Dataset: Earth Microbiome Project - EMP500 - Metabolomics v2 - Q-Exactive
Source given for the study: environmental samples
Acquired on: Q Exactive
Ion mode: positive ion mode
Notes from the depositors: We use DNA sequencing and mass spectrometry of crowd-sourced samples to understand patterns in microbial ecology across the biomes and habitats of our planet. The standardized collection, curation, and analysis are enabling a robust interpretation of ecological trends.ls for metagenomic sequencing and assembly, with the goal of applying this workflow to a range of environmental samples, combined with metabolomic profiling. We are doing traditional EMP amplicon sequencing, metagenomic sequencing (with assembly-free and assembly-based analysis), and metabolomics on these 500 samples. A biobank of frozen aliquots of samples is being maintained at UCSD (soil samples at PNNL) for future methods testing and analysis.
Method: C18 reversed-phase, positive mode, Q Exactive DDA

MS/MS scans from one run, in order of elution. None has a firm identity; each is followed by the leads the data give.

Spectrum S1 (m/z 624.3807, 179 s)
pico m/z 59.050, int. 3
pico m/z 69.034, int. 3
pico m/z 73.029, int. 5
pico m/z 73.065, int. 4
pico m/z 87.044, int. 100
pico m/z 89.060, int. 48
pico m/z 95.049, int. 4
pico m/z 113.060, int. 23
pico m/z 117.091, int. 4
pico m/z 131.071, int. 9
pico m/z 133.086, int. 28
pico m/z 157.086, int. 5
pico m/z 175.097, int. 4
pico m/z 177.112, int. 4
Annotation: Fragments with one fitting formula: 157.086 C8H13O3+, 133.086 C6H13O3+, 131.071 C6H11O3+, 113.060 C6H9O2+, 89.060 C4H9O2+, 87.044 C4H7O2+, 73.029 C3H5O2+.

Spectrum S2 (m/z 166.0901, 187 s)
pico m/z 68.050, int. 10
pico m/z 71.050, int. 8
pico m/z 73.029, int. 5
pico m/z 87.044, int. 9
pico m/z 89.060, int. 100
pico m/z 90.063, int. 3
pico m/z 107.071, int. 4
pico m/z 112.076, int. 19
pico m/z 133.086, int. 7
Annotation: Fragments with one fitting formula: 89.060 C4H9O2+. Candidate ion formulas, none certain: C6H16NO2S+, score 0.34.

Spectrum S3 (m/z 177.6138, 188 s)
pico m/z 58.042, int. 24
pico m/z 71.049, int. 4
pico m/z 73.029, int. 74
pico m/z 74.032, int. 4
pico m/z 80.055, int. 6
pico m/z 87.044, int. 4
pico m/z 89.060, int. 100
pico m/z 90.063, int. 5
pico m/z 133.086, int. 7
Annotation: No confident match or formula.

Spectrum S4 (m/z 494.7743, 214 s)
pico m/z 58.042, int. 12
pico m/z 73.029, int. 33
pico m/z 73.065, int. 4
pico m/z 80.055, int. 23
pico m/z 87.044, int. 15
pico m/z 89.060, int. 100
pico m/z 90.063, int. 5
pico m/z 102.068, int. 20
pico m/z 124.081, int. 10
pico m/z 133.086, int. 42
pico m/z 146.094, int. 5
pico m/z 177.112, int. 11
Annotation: Fragments with one fitting formula: 133.086 C6H13O3+, 89.060 C4H9O2+, 87.044 C4H7O2+, 73.029 C3H5O2+.

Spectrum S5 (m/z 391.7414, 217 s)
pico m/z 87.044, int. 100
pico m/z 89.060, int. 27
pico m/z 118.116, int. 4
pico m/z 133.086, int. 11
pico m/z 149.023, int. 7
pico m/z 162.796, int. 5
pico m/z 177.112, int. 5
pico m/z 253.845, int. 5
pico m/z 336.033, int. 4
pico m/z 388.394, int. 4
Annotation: Fragments with one fitting formula: 133.086 C6H13O3+, 89.060 C4H9O2+, 87.044 C4H7O2+.

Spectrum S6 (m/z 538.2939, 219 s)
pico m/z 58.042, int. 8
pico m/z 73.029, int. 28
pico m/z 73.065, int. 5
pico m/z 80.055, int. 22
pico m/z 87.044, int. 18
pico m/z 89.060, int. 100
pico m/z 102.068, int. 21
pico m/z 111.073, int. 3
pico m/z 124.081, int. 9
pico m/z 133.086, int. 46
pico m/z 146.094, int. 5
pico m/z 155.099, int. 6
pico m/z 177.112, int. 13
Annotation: Fragments with one fitting formula: 133.086 C6H13O3+, 89.060 C4H9O2+, 87.044 C4H7O2+, 73.029 C3H5O2+.

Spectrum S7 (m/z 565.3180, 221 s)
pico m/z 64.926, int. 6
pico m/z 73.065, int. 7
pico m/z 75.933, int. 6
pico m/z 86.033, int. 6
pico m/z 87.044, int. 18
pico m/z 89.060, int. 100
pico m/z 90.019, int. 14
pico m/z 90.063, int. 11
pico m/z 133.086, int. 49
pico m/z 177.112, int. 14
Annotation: Fragments with one fitting formula: 133.086 C6H13O3+, 89.060 C4H9O2+, 87.044 C4H7O2+, 73.065 C4H9O+. Candidate ion formulas, none certain: C22H49N2O14+, score 0.09.

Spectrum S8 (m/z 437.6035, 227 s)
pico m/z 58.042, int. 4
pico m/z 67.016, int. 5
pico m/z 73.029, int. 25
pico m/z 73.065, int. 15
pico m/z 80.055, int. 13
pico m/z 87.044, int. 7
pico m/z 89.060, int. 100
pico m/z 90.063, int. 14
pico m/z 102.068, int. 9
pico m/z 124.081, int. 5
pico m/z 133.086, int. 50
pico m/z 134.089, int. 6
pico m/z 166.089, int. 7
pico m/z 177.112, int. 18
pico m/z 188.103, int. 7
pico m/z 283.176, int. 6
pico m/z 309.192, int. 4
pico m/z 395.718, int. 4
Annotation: Fragments with one fitting formula: 133.086 C6H13O3+, 89.060 C4H9O2+, 87.044 C4H7O2+, 73.065 C4H9O+, 73.029 C3H5O2+.

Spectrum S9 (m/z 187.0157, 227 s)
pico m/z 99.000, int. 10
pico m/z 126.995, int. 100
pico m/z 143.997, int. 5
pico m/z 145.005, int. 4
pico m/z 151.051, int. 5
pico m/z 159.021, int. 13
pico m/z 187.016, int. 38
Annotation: C8H8ClO3+; most likely C8H7ClO3 as [M+H]+. No structure assigned.
Chance of each structure for C8H7ClO3 [M+H]+: 3-chloro-4-hydroxy-5-methoxybenzaldehyde, COc1cc(C=O)cc(Cl)c1O, p=0.18; not listed, p=0.82
Peaks: 187.016: precursor; 159.021: C7H8ClO2+ loss of CO; 126.995: C6H4ClO+ loss of C2H4O2; 99.000: C5H4Cl+ loss of C3H4O3

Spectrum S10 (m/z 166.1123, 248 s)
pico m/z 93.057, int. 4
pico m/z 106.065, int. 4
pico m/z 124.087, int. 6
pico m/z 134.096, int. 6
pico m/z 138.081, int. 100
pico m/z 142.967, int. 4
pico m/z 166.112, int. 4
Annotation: Neutral losses: C2H4 to 138.081.

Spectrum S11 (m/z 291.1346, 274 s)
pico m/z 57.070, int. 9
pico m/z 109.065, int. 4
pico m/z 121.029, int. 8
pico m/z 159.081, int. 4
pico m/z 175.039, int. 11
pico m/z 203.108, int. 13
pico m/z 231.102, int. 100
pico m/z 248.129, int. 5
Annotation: Candidate ion formulas, none certain: C15H19N2O4+, score 0.37.

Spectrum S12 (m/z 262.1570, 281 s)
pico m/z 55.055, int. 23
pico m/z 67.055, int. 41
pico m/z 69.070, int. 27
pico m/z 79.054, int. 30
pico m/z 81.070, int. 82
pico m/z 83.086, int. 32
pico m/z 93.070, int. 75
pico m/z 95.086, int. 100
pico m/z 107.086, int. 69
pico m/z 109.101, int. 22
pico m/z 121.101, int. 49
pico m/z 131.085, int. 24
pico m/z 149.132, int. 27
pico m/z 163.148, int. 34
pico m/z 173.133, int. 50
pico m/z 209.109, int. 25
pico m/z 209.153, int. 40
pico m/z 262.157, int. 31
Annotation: Fragments with one fitting formula: 173.133 C13H17+, 149.132 C11H17+, 131.085 C10H11+, 121.101 C9H13+, 109.101 C8H13+, 107.086 C8H11+, 95.086 C7H11+, 93.070 C7H9+, 83.086 C6H11+, 81.070 C6H9+, 79.054 C6H7+, 69.070 C5H9+, 67.055 C5H7+, 55.055 C4H7+.

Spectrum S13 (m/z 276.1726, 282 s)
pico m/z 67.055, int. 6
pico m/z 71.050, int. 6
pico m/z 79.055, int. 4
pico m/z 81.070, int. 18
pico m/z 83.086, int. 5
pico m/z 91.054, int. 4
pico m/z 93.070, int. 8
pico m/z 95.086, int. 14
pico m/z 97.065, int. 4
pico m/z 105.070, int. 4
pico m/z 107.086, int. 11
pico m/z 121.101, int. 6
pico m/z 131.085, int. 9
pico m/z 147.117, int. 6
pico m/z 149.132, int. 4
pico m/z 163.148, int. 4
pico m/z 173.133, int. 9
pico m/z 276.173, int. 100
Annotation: Ion formula probably C15H27KNO+. Another ion of the same compound would help confirm this.
Peaks: 276.173: precursor; 173.133: C13H17+; 163.148: C12H19+; 149.132: C11H17+; 147.117: C11H15+; 131.085: C10H11+; 121.101: C9H13+; 107.086: C8H11+; 105.070: C8H9+; 97.065: C6H9O+; 95.086: C7H11+; 93.070: C7H9+; 91.054: C7H7+; 83.086: C6H11+; 81.070: C6H9+; 79.055: C6H7+; 71.050: C4H7O+; 67.055: C5H7+

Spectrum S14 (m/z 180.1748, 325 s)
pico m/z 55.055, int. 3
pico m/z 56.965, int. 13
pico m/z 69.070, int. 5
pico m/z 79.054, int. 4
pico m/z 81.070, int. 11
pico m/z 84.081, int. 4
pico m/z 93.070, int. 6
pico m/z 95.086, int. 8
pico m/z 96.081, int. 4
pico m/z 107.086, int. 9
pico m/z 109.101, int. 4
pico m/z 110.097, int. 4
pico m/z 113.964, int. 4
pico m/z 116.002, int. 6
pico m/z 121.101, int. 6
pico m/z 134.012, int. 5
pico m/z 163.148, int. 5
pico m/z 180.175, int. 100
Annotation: The ion is C12H22N+. Another ion of the same compound would help confirm this.
Peaks: 180.175: precursor; 163.148: C12H19+ loss of NH3; 121.101: C9H13+ loss of C3H9N; 110.097: C7H12N+ loss of C5H10; 109.101: C8H13+ loss of C4H9N; 107.086: C8H11+ loss of C4H11N; 96.081: C6H10N+ loss of C6H12; 95.086: C7H11+ loss of C5H11N; 93.070: C7H9+ loss of C5H13N; 84.081: C5H10N+ loss of C7H12; 81.070: C6H9+ loss of C6H13N; 79.054: C6H7+; 69.070: C5H9+; 55.055: C4H7+

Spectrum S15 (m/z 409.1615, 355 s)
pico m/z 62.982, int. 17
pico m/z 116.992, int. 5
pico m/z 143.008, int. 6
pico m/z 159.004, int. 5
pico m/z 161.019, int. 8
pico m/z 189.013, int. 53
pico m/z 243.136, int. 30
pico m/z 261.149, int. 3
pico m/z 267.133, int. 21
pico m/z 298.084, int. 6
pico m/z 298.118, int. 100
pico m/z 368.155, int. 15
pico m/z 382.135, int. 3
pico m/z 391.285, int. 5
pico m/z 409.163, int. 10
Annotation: Ion formula probably C22H26NaO6+. Another ion of the same compound would help confirm this.
Peaks: 409.163: precursor; 298.118: C16H19NaO4+•; 243.136: C14H20NaO2+

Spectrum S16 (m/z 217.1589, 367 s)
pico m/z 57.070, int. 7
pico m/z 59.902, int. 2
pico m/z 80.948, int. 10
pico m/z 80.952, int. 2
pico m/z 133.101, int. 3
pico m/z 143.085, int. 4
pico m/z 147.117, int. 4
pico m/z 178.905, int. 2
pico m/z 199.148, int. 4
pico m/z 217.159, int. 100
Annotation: C15H21O+; most likely C15H20O as [M+H]+. No structure assigned.
Peaks: 217.159: precursor; 199.148: C15H19+ loss of H2O; 147.117: C11H15+ loss of C4H6O; 143.085: C11H11+ loss of C4H10O; 133.101: C10H13+ loss of C5H8O; 57.070: C4H9+

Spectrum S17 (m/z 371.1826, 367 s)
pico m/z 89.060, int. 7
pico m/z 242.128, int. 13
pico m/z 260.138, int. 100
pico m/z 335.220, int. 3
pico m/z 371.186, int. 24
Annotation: Ion formula probably C20H28NaO5+.
Peaks: 371.186: precursor; 260.138: C14H21NaO3+•; 242.128: C14H19NaO2+•

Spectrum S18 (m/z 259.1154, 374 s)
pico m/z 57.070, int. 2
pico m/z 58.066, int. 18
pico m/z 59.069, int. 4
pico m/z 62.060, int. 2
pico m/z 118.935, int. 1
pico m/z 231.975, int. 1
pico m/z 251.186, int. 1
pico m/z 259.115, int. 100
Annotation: Fragments with one fitting formula: 62.060 C2H8NO+, 58.066 C3H8N+.

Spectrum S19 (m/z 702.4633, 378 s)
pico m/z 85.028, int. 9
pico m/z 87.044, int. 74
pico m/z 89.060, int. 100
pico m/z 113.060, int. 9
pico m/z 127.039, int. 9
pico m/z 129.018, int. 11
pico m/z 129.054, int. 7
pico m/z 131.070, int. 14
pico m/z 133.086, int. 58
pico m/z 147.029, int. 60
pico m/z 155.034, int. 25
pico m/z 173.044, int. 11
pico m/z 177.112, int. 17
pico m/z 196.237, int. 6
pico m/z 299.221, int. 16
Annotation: Fragments with one fitting formula: 173.044 C7H9O5+, 155.034 C7H7O4+, 133.086 C6H13O3+, 131.070 C6H11O3+, 129.054 C6H9O3+, 127.039 C6H7O3+, 113.060 C6H9O2+, 89.060 C4H9O2+, 87.044 C4H7O2+, 85.028 C4H5O2+.

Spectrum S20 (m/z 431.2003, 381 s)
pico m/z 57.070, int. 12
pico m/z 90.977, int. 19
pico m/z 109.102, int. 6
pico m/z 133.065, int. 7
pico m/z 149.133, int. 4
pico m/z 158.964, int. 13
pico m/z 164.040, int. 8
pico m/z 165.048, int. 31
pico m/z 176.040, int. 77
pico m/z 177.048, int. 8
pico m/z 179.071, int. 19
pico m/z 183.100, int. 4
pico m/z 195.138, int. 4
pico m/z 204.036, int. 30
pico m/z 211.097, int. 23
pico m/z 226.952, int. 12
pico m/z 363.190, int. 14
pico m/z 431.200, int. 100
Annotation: Candidate ion formulas, none certain: C23H31N2O4S+, score 0.58. Top candidate: [M+H]+ of C23H30N2O4S. Assuming C23H31N2O4S+: fragments: 211.097 C11H15O4+, 195.138 C12H19O2+, 179.071 C10H11O3+, 177.048 C9H9N2S+, 165.048 C8H9N2S+, 149.133 C11H17+, 133.065 C9H9O+, 109.102 C8H13+, 57.070 C4H9+.

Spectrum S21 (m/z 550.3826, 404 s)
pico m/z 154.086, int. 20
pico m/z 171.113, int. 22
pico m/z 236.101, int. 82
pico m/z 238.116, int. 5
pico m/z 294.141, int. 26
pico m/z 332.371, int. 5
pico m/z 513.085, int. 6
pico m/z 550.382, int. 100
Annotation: C28H53N3NaO6+; most likely C28H53N3O6 as [M+Na]+. No structure assigned.
Peaks: 550.382: precursor; 238.116: C9H17N3NaO3+; 236.101: C9H15N3NaO3+; 171.113: C8H15N2O2+; 154.086: C8H12NO2+

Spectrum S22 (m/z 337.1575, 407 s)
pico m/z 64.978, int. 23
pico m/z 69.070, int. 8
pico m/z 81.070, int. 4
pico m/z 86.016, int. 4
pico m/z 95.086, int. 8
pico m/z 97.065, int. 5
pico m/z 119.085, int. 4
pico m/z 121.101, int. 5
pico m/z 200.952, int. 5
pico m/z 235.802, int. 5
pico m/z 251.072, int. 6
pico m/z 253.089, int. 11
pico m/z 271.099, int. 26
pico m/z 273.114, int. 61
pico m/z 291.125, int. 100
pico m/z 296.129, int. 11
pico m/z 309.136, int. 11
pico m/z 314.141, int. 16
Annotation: Fragments with one fitting formula: 121.101 C9H13+, 95.086 C7H11+, 69.070 C5H9+.

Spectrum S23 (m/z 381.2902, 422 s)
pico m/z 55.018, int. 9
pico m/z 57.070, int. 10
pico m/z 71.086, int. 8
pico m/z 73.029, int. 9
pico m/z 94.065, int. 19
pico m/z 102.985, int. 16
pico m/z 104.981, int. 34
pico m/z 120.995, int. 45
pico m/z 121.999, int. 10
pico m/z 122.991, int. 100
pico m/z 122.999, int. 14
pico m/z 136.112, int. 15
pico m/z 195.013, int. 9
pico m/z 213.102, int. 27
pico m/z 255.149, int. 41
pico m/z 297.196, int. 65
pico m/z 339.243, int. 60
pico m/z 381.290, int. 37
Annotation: Neutral losses: C3H6 to 339.243. Fragments with one fitting formula: 136.112 C9H14N+, 94.065 C6H8N+, 73.029 C3H5O2+, 71.086 C5H11+, 57.070 C4H9+, 55.018 C3H3O+.

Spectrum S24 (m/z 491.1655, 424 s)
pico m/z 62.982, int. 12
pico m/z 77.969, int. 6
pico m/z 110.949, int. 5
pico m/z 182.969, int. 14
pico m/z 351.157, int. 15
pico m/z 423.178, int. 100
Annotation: Candidate ion formulas, none certain: C19H33NaO11P+, score 0.46.
